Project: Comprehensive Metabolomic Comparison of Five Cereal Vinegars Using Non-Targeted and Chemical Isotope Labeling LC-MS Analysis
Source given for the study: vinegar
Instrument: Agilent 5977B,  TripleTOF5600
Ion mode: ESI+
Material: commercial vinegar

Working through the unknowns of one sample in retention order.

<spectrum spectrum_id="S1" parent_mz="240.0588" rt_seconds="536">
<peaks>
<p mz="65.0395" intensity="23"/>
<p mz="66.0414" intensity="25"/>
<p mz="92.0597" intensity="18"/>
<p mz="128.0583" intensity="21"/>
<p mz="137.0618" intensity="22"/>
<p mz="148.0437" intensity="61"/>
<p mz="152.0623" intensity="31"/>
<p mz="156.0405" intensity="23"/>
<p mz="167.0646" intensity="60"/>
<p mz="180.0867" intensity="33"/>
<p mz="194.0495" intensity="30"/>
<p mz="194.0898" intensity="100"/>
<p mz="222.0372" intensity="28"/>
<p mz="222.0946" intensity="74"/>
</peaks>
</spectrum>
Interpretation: No confident formula. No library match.

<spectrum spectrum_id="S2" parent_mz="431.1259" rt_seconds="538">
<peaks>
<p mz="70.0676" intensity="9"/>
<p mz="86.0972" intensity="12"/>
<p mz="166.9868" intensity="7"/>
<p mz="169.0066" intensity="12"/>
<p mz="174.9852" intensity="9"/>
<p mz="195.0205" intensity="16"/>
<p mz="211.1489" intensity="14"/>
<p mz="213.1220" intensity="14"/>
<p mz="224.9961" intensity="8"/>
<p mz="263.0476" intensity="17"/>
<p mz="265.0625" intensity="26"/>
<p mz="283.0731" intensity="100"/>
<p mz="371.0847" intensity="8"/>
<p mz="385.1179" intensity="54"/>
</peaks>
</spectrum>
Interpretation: Fragments with one fitting formula: 86.0972 C5H12N+. No confident formula. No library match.

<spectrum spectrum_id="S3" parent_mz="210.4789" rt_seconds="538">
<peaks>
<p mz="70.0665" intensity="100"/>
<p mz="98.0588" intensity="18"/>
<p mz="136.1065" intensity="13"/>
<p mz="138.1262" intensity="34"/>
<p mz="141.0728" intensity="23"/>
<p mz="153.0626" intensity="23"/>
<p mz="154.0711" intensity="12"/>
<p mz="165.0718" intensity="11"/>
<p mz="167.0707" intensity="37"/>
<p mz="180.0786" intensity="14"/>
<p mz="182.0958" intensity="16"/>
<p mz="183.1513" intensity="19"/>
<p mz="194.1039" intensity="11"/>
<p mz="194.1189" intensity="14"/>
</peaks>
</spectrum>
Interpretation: No confident formula. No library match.
